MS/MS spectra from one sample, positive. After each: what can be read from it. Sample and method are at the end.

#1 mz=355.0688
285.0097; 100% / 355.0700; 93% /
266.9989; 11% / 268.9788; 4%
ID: Likely siloxane background ion. Confidence 0.95. Retention time: 79.3 min.

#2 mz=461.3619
149.0233; 100% "C8H5O3+" / 255.1200; 15% /
109.1015; 8% "C8H13+" / 269.1364; 8% /
329.1550; 7% / 387.1704; 5% /
181.0839; 5% / 123.1171; 5% "C9H15+" /
292.0781; 4% / 121.1015; 4% "C9H13+" /
129.0789; 4% / 198.8057; 4% /
344.0349; 4% / 387.2000; 3%
ID: Ion formula probably C29H49O4+. This scan alone may not settle the call. Confidence 0.70. Retention time: 79.4 min.
Candidates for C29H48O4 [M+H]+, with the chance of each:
12% 1-O-decyl 2-O-undecyl benzene-1,2-dicarboxylate, CCCCCCCCCCCOC(=O)c1ccccc1C(=O)OCCCCCCCCCC
5% 2-henicosoxycarbonylbenzoic acid, CCCCCCCCCCCCCCCCCCCCCOC(=O)c1ccccc1C(=O)O
83% none of these

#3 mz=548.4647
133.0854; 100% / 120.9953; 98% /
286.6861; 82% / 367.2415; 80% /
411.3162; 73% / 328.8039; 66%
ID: Ion formula probably C34H62NO4+. This scan alone may not settle the call. Retention time: 79.8 min.

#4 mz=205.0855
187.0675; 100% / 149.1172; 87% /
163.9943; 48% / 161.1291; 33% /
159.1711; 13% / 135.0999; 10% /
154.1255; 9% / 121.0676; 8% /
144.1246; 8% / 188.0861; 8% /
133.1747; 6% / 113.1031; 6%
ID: Ion formula probably C12H13O3+. This scan alone may not settle the call. Much of the strong signal is not assigned to this ion. Retention time: 80.0 min.

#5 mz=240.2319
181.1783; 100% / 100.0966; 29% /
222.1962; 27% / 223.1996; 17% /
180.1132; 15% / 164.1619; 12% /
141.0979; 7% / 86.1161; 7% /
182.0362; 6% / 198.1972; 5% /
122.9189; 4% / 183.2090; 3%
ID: Ion formula probably C15H30NO+. This scan alone may not settle the call. Much of the strong signal is not assigned to this ion. Retention time: 80.1 min.

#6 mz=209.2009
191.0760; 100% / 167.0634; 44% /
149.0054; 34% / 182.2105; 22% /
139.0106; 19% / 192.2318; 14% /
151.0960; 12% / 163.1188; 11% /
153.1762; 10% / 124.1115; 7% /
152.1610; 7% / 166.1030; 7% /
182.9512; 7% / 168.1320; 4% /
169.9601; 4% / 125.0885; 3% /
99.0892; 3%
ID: The ion is C13H25N2+. This scan alone may not settle the call. Much of the strong signal is not assigned to this ion. Retention time: 80.1 min.

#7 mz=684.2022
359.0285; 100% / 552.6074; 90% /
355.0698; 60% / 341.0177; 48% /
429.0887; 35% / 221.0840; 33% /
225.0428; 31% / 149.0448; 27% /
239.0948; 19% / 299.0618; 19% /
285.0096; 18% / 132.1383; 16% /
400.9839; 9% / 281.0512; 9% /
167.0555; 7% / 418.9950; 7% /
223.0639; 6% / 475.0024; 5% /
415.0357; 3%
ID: Likely siloxane background ion. Confidence 0.95. Retention time: 80.1 min.

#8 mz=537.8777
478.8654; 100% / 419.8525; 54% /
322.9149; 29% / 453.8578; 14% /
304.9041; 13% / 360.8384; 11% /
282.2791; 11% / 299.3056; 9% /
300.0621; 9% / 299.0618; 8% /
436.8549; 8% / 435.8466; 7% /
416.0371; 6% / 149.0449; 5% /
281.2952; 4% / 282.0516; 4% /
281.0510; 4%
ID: Likely inorganic or metal-containing ion. Confidence 0.80. Retention time: 80.2 min.

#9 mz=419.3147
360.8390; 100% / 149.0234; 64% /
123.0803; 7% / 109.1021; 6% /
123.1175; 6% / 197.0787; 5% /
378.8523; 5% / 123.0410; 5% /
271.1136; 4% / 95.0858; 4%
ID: C26H43O4+; most likely C26H42O4 as [M+H]+. No structure assigned. Much of the strong signal is not assigned to this ion. Retention time: 80.2 min.

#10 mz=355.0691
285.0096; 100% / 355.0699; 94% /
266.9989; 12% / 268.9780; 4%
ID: Likely siloxane background ion. Confidence 0.95. Retention time: 80.3 min.

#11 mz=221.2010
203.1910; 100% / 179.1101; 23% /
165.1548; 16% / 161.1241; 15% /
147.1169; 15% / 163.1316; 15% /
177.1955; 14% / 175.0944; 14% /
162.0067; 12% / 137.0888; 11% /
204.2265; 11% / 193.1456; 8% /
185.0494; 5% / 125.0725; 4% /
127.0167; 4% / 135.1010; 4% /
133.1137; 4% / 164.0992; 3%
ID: Mass differences fit H2O to 203.1910. Low-mass fragments fit 147.1169 C11H15+. Retention time: 80.4 min.

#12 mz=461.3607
149.0232; 100% "C8H5O3+" / 255.1199; 17% /
269.1366; 9% / 123.0416; 8% /
195.0998; 6% / 181.0831; 5% /
109.1010; 5% "C8H13+" / 106.9006; 5% /
313.1651; 4% / 202.0006; 4% /
213.0305; 4% / 195.8624; 4% /
377.9333; 4% / 147.1856; 4% /
93.1240; 3% / 218.0649; 3% /
114.8746; 3% / 152.1004; 3%
ID: C29H49O4+; most likely C29H48O4 as [M+H]+. No structure assigned. Class: Benzene and substituted derivatives. This scan alone may not settle the call. Confidence 0.86. Retention time: 80.4 min.
Candidates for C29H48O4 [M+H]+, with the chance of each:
19% 1-O-decyl 2-O-undecyl benzene-1,2-dicarboxylate, CCCCCCCCCCCOC(=O)c1ccccc1C(=O)OCCCCCCCCCC
9% 2-henicosoxycarbonylbenzoic acid, CCCCCCCCCCCCCCCCCCCCCOC(=O)c1ccccc1C(=O)O
72% none of these

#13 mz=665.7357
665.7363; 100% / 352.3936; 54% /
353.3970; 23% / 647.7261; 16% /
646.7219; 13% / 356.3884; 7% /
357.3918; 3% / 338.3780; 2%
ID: Likely inorganic or metal-containing ion. This scan alone may not settle the call. Confidence 0.78. Retention time: 81.0 min.

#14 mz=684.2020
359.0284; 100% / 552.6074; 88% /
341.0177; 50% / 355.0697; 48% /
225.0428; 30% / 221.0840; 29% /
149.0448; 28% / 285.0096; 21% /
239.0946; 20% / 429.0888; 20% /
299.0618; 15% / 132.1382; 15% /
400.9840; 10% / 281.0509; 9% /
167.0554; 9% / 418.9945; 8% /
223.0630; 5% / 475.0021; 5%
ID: Likely siloxane background ion. Confidence 0.95. Retention time: 81.1 min.

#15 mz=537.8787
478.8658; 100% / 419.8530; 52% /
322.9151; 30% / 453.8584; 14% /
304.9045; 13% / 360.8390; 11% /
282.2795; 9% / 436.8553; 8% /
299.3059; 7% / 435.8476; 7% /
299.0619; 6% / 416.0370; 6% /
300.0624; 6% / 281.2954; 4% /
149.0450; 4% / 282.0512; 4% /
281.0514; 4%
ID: Likely inorganic or metal-containing ion. Confidence 0.80. Retention time: 81.2 min.

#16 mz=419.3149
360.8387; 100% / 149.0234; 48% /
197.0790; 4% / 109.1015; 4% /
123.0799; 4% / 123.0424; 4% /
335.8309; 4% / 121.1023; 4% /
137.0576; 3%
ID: C26H43O4+; most likely C26H42O4 as [M+H]+. No structure assigned. Much of the strong signal is not assigned to this ion. Retention time: 81.2 min.

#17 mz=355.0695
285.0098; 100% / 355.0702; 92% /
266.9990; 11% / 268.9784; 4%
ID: Likely siloxane background ion. Confidence 0.95. Retention time: 81.3 min.

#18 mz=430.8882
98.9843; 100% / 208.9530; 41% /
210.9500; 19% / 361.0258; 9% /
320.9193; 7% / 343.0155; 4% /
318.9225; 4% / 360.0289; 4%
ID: Likely inorganic or metal-containing ion. Confidence 0.80. Retention time: 81.4 min.

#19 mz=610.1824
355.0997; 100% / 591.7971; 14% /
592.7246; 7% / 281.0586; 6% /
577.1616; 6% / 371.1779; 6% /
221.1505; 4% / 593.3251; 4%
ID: Likely siloxane background ion. This scan alone may not settle the call. Confidence 0.86. Retention time: 81.5 min.

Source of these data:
Species: Homo sapiens
Acquired on: LTQ Orbitrap Velos
Study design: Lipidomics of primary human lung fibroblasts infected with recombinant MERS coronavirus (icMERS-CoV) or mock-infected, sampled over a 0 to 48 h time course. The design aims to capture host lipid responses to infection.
Sample: treatment: mock infection (control); time: 12 h; material: primary lung fibroblasts; method: lipidomics LC-MS/MS, HSST3 column, positive mode
Study: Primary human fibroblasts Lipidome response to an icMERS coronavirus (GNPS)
